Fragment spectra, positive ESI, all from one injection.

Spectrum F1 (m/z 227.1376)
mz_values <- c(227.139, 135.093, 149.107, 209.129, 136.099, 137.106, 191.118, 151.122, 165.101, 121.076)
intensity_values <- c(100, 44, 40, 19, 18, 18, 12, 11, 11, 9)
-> The ion is C11H19N2O3+. Retention time: 26 s.
Fragment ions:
  m/z 121.076 C7H9N2+
  m/z 136.099 C8H12N2+•
  m/z 137.106 C8H13N2+ (loss of C3H6O3)
  m/z 149.107 C9H13N2+ (loss of C2H6O3)
  m/z 151.122 C9H15N2+ (loss of C2H4O3)
  m/z 165.101 C9H13N2O+ (loss of C2H6O2)
  m/z 191.118 C11H15N2O+ (loss of 2 H2O)
  m/z 209.129 C11H17N2O2+ (loss of H2O)
  m/z 227.139 C11H19N2O3+ (precursor)

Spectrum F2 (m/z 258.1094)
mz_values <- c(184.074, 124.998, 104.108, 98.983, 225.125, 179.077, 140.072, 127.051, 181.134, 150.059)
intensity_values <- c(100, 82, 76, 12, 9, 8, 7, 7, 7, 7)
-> The ion is C8H21NO6P+. A better scan would help confirm this. Retention time: 37 s.

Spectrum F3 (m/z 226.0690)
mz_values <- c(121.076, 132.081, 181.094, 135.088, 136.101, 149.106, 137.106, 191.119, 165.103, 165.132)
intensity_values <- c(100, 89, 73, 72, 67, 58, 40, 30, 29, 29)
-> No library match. Formula: undetermined. Small ions: 121.076 C7H9N2+. Retention time: 44 s.

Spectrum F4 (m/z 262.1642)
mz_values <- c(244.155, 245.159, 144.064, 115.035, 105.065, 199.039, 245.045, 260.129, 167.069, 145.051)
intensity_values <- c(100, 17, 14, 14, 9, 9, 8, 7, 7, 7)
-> The ion is C12H24NO5+. A better scan would help confirm this. Retention time: 58 s.

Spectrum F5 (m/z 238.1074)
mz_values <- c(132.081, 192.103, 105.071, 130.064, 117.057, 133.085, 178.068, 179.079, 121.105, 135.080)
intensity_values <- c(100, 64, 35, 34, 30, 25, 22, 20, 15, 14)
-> Ion C12H16NO4+, likely [M+H]+ of C12H15NO4; structure open. Retention time: 59 s.

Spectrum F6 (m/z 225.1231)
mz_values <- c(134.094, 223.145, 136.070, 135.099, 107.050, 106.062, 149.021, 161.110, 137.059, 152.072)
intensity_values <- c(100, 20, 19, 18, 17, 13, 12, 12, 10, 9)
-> Tentative composition C11H17N2O3+. Retention time: 59 s.
Fragment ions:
  m/z 107.050 C7H7O+
  m/z 137.059 C8H9O2+ (loss of C3H8N2O)

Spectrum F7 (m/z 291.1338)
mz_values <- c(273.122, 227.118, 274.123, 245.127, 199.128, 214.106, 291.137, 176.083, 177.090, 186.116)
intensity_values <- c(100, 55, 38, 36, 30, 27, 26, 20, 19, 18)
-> Ion C15H19N2O4+, likely [M+H]+ of C15H18N2O4; structure open. Retention time: 61 s.
Fragment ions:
  m/z 176.083 C11H12O2+•
  m/z 177.090 C11H13O2+
  m/z 214.106 C10H16NO4+ (loss of C5H3N)
  m/z 227.118 C14H15N2O+ (loss of CH2O2 + H2O)
  m/z 245.127 C14H17N2O2+ (loss of CH2O2)
  m/z 273.122 C15H17N2O3+ (loss of H2O)

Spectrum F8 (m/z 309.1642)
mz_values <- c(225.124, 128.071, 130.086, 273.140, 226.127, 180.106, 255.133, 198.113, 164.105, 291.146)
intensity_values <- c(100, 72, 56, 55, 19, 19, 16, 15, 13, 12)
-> [M+H]+ of C12H24N2O7; best candidate, uncertain: fructosyl-lysine, NC(CCCCNCC(=O)C(O)C(O)C(O)CO)C(=O)O. Retention time: 85 s.
Fragment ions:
  m/z 128.071 C6H10NO2+
  m/z 130.086 C6H12NO2+
  m/z 225.124 C11H17N2O3+ (loss of CH8O4)
  m/z 255.133 C12H19N2O4+ (loss of 3 H2O)
Ranked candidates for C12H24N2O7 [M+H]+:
  fructosyl-lysine, NC(CCCCNCC(=O)C(O)C(O)C(O)CO)C(=O)O 0.58
  none of these 0.42

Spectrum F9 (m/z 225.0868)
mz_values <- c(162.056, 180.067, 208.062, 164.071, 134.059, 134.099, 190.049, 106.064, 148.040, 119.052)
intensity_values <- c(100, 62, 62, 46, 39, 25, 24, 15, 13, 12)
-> Tentative composition C10H13N2O4+. A better scan would help confirm this. Retention time: 134 s.

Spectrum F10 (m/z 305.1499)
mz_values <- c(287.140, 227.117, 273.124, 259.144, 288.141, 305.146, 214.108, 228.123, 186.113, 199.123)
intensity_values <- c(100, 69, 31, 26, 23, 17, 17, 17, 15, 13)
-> Tentative composition C16H21N2O4+. Retention time: 157 s.
Fragment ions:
  m/z 186.113 C9H16NO3+
  m/z 199.123 C13H15N2+
  m/z 214.108 C13H14N2O+•
  m/z 227.117 C14H15N2O+ (loss of C2H6O3)
  m/z 259.144 C15H19N2O2+ (loss of CH2O2)
  m/z 273.124 C15H17N2O3+ (loss of CH4O)
  m/z 287.140 C16H19N2O3+ (loss of H2O)
  m/z 305.146 C16H21N2O4+ (precursor)

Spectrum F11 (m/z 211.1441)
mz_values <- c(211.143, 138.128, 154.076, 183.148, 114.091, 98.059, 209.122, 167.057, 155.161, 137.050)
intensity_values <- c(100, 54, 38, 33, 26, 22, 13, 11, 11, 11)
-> [M+H]+ of C11H18N2O2; a weak lead is Cyclo(proline-leucine), CC(C)CC1NC(=O)C2CCCN2C1=O or something close to it. Retention time: 172 s.

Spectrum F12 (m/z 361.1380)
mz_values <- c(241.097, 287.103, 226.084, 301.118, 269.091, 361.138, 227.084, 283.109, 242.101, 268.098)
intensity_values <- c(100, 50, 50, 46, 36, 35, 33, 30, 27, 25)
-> Ion C18H21N2O6+, likely [M+H]+ of C18H20N2O6; structure open. Retention time: 205 s.
Fragment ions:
  m/z 226.084 C14H12NO2+
  m/z 241.097 C14H13N2O2+
  m/z 269.091 C15H13N2O3+ (loss of C3H8O3)
  m/z 287.103 C15H15N2O4+ (loss of C3H6O2)
  m/z 301.118 C16H17N2O4+ (loss of C2H4O2)
  m/z 361.138 C18H21N2O6+ (precursor)

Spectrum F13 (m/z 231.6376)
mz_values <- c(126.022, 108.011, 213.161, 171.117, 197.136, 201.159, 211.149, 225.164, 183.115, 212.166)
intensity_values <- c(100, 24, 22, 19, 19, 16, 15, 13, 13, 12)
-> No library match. Formula: undetermined. Retention time: 235 s.

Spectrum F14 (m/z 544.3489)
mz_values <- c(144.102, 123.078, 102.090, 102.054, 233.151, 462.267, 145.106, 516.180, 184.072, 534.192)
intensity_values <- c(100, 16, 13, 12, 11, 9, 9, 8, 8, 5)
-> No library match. Formula: undetermined. Small ions: 144.102 C7H14NO2+, 102.054 C4H8NO2+. Retention time: 245 s.

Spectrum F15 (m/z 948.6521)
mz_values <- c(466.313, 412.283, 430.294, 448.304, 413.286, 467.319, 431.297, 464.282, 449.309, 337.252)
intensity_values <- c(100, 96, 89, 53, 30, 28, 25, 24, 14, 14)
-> Tentative composition C52H90N3O12+. Another ion of the same compound would help confirm this. Retention time: 278 s.
Fragment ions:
  m/z 337.252 C24H33O+
  m/z 412.283 C26H38NO3+
  m/z 430.294 C26H40NO4+
  m/z 448.304 C26H42NO5+
  m/z 464.282 C22H42NO9+

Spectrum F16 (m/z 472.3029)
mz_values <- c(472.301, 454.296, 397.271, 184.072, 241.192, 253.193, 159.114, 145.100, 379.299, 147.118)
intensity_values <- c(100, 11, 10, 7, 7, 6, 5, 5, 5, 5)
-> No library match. Formula: undetermined. Mass differences fit C2H5NO2 to 397.271. Small ions: 145.100 C11H13+. Retention time: 313 s.

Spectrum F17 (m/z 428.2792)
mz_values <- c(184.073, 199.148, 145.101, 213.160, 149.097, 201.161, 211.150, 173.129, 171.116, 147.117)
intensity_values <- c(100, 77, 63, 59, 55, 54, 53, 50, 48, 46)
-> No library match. Formula: undetermined. Small ions: 171.116 C13H15+, 149.097 C10H13O+, 147.117 C11H15+, 145.101 C11H13+. Retention time: 323 s.

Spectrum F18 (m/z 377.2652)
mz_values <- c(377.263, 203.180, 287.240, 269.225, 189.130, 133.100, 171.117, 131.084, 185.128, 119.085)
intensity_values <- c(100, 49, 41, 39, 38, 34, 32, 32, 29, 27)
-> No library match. Formula: undetermined. Small ions: 171.117 C13H15+, 119.085 C9H11+. Retention time: 413 s.

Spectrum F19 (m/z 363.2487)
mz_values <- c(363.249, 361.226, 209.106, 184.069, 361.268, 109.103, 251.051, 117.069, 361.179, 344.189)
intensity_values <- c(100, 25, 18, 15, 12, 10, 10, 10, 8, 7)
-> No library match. Formula: undetermined. Small ions: 117.069 C9H9+. Retention time: 420 s.

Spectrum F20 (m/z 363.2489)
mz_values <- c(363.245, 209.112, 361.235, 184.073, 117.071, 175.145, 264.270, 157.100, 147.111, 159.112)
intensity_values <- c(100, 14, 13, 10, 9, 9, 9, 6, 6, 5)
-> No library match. Formula: undetermined. Retention time: 424 s.

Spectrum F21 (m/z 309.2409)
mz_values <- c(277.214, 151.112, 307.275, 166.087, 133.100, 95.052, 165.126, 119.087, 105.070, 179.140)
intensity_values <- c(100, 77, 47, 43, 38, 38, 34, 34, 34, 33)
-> The ion is C19H33O3+. Retention time: 428 s.

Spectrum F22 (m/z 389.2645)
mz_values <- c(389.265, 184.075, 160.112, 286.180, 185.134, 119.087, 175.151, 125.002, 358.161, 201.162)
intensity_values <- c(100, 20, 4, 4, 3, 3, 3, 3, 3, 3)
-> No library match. Formula: undetermined. Small ions: 160.112 C11H14N+. Retention time: 444 s.

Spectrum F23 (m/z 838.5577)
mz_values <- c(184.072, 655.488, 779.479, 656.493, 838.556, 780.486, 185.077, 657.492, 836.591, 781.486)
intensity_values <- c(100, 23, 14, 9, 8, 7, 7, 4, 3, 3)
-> Tentative composition C46H81NO10P+. Class: Glycerophospholipids. A better scan would help confirm this. Retention time: 462 s.
Fragment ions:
  m/z 779.479 C43H72O10P+ (loss of C3H9N)
  m/z 838.556 C46H81NO10P+ (precursor)

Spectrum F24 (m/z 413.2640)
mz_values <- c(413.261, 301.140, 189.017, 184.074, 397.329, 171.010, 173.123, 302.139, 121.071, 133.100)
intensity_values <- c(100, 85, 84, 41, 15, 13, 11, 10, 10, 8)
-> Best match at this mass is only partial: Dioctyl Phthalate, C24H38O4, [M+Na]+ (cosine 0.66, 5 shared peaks). Formula: undetermined. Retention time: 494 s.

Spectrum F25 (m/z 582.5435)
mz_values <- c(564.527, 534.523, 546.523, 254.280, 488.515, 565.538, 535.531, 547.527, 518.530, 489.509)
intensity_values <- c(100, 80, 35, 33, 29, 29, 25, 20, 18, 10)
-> Ion C36H72NO4+, likely [M+H]+ of C36H71NO4; structure open. Retention time: 524 s.
Fragment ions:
  m/z 488.515 C34H66N+ (loss of C2H6O4)
  m/z 518.530 C35H68NO+ (loss of CH2O2 + H2O)
  m/z 534.523 C35H68NO2+ (loss of CH4O2)
  m/z 546.523 C36H68NO2+ (loss of 2 H2O)

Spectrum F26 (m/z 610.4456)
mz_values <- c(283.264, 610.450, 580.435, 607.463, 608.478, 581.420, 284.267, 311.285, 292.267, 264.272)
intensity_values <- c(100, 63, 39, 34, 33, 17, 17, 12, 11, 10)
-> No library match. Formula: undetermined. Mass differences fit CH2O to 580.435. Retention time: 533 s.

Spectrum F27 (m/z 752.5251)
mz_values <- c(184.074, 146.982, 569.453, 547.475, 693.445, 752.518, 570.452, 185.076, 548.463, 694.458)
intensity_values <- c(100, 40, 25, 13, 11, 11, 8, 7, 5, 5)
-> Tentative composition C42H75NO8P+. Retention time: 534 s.
Fragment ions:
  m/z 547.475 C38H61NO+•
  m/z 548.463 C34H62NO4+
  m/z 570.452 C36H60NO4+
  m/z 693.445 C39H66O8P+ (loss of C3H9N)
  m/z 752.518 C42H75NO8P+ (precursor)

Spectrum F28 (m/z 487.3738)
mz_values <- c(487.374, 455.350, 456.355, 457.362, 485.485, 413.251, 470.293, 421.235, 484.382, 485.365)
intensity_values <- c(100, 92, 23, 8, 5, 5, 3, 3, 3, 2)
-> Tentative composition C31H51O4+. A better scan would help confirm this. Retention time: 534 s.
Fragment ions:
  m/z 455.350 C30H47O3+ (loss of CH4O)
  m/z 487.374 C31H51O4+ (precursor)

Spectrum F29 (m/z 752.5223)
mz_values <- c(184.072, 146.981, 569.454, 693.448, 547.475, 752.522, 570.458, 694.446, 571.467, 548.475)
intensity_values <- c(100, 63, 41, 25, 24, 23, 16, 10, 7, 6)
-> Tentative composition C42H75NO8P+. Retention time: 535 s.
Fragment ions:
  m/z 548.475 C31H67NO4P+
  m/z 571.467 C37H63O4+
  m/z 693.448 C39H66O8P+ (loss of C3H9N)
  m/z 694.446 C38H65NO8P+ (loss of C4H10)
  m/z 752.522 C42H75NO8P+ (precursor)

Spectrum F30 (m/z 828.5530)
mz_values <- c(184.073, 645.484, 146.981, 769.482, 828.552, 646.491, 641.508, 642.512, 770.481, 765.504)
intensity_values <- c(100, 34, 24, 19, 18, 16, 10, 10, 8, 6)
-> Tentative composition C46H80NNaO8P+. Retention time: 537 s.
Fragment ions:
  m/z 146.981 C2H5NaO4P+
  m/z 828.552 C46H80NNaO8P+ (precursor)

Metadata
Source given for the study: animalia
Mass spectrometer: maXis
Preparation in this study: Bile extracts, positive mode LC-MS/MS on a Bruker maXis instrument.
Method: positive mode LC-MS/MS, maXis
Material: bile
Dataset: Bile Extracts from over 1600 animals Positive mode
